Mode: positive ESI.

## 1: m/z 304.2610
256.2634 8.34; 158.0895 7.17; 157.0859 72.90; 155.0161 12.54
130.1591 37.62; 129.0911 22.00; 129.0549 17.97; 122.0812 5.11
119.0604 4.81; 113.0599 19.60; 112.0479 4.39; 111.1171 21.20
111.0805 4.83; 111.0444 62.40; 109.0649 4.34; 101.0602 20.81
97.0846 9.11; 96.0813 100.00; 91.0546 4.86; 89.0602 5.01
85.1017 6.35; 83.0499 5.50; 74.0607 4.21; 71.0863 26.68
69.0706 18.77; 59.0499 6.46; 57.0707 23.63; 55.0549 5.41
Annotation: Small ions: 130.1591 C8H20N+, 122.0812 C4H12NO3+, 111.1171 C8H15+, 101.0602 C5H9O2+, 96.0813 C6H10N+, 89.0602 C4H9O2+, 85.1017 C6H13+, 83.0499 C5H7O+, 71.0863 C5H11+, 69.0706 C5H9+, 59.0499 C3H7O+, 57.0707 C4H9+, 55.0549 C4H7+. Elutes at 68.1 min.

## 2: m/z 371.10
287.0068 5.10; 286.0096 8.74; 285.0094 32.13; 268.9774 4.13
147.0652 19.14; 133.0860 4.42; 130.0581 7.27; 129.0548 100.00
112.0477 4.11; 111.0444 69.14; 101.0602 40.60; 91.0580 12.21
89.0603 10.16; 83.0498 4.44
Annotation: Small ions: 129.0548 C6H9O3+, 111.0444 C6H7O2+, 101.0602 C5H9O2+, 89.0603 C4H9O2+. Elutes at 68.2 min.

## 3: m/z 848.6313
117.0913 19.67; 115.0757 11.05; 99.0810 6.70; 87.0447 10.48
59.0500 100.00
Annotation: Small ions: 117.0913 C6H13O2+, 115.0757 C6H11O2+, 99.0810 C6H11O+, 87.0447 C4H7O2+, 59.0500 C3H7O+. Elutes at 68.2 min.

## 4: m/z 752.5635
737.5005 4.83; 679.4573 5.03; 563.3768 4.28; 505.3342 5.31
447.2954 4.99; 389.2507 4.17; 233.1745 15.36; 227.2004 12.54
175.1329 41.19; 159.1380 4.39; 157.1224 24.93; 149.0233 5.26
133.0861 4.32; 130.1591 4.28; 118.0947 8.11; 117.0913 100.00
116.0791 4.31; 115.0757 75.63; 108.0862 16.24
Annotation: Small ions: 117.0913 C6H13O2+, 115.0757 C6H11O2+. Elutes at 68.2 min.

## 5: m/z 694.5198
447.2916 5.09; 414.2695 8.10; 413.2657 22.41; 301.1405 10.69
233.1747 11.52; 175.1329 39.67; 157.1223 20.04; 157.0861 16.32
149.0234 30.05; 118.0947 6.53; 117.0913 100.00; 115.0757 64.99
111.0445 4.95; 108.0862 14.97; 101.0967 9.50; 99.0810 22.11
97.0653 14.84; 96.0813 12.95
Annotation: Small ions: 117.0913 C6H13O2+, 115.0757 C6H11O2+, 101.0967 C6H13O+, 99.0810 C6H11O+, 97.0653 C6H9O+, 96.0813 C6H10N+. Elutes at 68.2 min.

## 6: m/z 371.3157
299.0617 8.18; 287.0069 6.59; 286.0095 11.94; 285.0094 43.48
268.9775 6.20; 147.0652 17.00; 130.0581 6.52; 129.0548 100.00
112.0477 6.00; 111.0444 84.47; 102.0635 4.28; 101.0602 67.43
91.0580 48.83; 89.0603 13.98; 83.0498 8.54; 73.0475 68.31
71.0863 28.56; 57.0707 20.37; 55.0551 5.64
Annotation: Small ions: 129.0548 C6H9O3+, 111.0444 C6H7O2+, 101.0602 C5H9O2+, 89.0603 C4H9O2+, 83.0498 C5H7O+, 71.0863 C5H11+, 57.0707 C4H9+. Elutes at 68.2 min.

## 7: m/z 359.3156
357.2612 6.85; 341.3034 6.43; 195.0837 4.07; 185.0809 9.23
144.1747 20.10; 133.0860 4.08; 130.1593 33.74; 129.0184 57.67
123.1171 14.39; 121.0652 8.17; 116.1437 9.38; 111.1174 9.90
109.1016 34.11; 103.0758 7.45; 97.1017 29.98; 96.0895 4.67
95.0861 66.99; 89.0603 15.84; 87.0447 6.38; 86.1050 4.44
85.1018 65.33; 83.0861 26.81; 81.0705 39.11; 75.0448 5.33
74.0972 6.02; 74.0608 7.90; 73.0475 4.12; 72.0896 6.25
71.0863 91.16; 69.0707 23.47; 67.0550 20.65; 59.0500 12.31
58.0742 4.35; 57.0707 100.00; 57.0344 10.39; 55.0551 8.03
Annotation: Small ions: 144.1747 C9H22N+, 130.1593 C8H20N+, 123.1171 C9H15+, 121.0652 C8H9O+, 116.1437 C7H18N+, 111.1174 C8H15+, 109.1016 C8H13+, 103.0758 C5H11O2+, 97.1017 C7H13+, 95.0861 C7H11+, 89.0603 C4H9O2+, 87.0447 C4H7O2+, 85.1018 C6H13+, 83.0861 C6H11+, 81.0705 C6H9+, 75.0448 C3H7O2+, 74.0972 C4H12N+, 74.0608 C3H8NO+, 71.0863 C5H11+, 69.0707 C5H9+, 67.0550 C5H7+, 59.0500 C3H7O+. Elutes at 68.2 min.

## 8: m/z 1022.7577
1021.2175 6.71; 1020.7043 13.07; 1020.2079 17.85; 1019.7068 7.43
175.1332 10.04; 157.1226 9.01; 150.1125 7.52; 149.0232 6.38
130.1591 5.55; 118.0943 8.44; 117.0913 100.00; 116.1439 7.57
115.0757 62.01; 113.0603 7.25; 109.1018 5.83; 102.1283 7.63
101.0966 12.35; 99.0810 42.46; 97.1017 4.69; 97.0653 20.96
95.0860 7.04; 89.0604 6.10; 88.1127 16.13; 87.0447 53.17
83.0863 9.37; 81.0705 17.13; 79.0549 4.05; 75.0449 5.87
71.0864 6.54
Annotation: Small ions: 157.1226 C9H17O2+, 130.1591 C8H20N+, 117.0913 C6H13O2+, 116.1439 C7H18N+, 115.0757 C6H11O2+, 113.0603 C6H9O2+, 109.1018 C8H13+, 102.1283 C6H16N+, 101.0966 C6H13O+, 99.0810 C6H11O+, 97.0653 C6H9O+, 95.0860 C7H11+, 89.0604 C4H9O2+, 88.1127 C5H14N+, 87.0447 C4H7O2+, 83.0863 C6H11+, 81.0705 C6H9+, 75.0449 C3H7O2+, 71.0864 C5H11+. Elutes at 68.3 min.

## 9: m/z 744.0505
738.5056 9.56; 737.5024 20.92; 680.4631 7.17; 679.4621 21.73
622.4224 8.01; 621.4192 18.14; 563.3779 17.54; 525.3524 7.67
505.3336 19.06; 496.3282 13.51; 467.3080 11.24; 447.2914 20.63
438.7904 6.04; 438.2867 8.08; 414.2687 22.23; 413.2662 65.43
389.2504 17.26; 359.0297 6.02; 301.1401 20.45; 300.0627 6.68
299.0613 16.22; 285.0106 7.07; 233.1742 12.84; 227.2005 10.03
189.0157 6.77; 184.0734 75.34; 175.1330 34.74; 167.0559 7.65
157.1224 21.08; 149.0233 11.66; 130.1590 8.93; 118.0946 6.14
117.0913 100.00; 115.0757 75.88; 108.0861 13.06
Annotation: Small ions: 130.1590 C8H20N+, 117.0913 C6H13O2+, 115.0757 C6H11O2+. Elutes at 68.3 min.

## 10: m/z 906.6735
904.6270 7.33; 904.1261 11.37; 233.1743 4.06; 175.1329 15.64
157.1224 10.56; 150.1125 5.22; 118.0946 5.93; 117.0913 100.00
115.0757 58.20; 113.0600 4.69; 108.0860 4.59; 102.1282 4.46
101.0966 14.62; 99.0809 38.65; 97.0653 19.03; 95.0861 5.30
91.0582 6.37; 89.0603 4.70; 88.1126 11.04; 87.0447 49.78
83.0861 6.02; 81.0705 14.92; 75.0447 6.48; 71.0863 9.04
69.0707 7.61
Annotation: Small ions: 150.1125 C6H16NO3+, 117.0913 C6H13O2+, 115.0757 C6H11O2+, 101.0966 C6H13O+, 99.0809 C6H11O+, 97.0653 C6H9O+, 95.0861 C7H11+, 88.1126 C5H14N+, 87.0447 C4H7O2+, 83.0861 C6H11+, 81.0705 C6H9+, 75.0447 C3H7O2+, 71.0863 C5H11+, 69.0707 C5H9+. Elutes at 68.3 min.

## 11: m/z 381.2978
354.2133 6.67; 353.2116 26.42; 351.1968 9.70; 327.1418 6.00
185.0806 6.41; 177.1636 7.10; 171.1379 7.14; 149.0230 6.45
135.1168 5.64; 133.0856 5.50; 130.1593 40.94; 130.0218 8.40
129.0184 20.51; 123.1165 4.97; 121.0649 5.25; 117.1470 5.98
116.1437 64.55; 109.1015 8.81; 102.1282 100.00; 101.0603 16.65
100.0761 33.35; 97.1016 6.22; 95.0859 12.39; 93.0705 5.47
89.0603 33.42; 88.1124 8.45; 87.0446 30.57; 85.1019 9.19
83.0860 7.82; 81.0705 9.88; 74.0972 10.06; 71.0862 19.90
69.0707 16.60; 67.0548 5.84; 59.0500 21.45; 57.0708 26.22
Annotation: Small ions: 130.1593 C8H20N+, 116.1437 C7H18N+, 109.1015 C8H13+, 102.1282 C6H16N+, 101.0603 C5H9O2+, 100.0761 C5H10NO+, 97.1016 C7H13+, 95.0859 C7H11+, 93.0705 C7H9+, 89.0603 C4H9O2+, 88.1124 C5H14N+, 87.0446 C4H7O2+, 85.1019 C6H13+, 83.0860 C6H11+, 81.0705 C6H9+, 74.0972 C4H12N+, 71.0862 C5H11+, 69.0707 C5H9+, 67.0548 C5H7+. Elutes at 68.3 min.

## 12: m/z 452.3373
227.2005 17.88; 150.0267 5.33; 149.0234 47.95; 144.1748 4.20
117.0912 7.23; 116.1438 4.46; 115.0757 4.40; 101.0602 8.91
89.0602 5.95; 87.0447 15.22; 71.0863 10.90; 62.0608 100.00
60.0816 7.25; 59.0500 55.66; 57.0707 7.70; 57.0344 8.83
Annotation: Small ions: 117.0912 C6H13O2+, 101.0602 C5H9O2+, 89.0602 C4H9O2+, 87.0447 C4H7O2+, 71.0863 C5H11+, 62.0608 C2H8NO+, 60.0816 C3H10N+, 59.0500 C3H7O+, 57.0707 C4H9+. Elutes at 68.3 min.

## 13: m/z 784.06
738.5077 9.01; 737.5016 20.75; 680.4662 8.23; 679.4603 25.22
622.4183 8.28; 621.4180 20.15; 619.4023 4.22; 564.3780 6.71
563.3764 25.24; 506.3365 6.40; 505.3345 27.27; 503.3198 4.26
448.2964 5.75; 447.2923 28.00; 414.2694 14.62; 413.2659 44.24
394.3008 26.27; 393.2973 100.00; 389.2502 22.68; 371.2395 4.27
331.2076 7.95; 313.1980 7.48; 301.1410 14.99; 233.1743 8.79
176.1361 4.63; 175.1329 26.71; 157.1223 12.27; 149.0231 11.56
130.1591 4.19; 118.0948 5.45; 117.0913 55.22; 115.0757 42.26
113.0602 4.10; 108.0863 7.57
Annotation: Small ions: 117.0913 C6H13O2+, 115.0757 C6H11O2+. Elutes at 68.3 min.

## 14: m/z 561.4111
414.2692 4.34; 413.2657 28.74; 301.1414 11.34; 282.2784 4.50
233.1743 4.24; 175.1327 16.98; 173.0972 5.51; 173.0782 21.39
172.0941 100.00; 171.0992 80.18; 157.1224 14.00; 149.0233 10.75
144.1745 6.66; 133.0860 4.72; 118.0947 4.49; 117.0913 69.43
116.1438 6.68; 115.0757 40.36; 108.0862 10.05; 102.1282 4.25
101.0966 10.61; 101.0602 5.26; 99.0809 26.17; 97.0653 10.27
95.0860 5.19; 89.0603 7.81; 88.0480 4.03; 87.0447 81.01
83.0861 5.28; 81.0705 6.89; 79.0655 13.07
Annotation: Small ions: 117.0913 C6H13O2+, 116.1438 C7H18N+, 115.0757 C6H11O2+, 101.0966 C6H13O+, 101.0602 C5H9O2+, 99.0809 C6H11O+, 97.0653 C6H9O+, 95.0860 C7H11+, 89.0603 C4H9O2+, 87.0447 C4H7O2+, 83.0861 C6H11+, 81.0705 C6H9+. Elutes at 68.4 min.

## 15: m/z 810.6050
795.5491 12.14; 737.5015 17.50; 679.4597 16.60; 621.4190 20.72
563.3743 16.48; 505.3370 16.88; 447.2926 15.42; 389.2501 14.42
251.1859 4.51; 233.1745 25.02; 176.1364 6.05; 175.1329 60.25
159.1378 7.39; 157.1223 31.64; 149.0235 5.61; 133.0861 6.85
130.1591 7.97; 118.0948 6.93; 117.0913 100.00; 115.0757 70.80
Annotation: Small ions: 130.1591 C8H20N+, 117.0913 C6H13O2+, 115.0757 C6H11O2+. Elutes at 68.4 min.

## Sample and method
Source: Entotheonella (enriched from Theonella swinhoei)
Acquired on: Q Exactive
Data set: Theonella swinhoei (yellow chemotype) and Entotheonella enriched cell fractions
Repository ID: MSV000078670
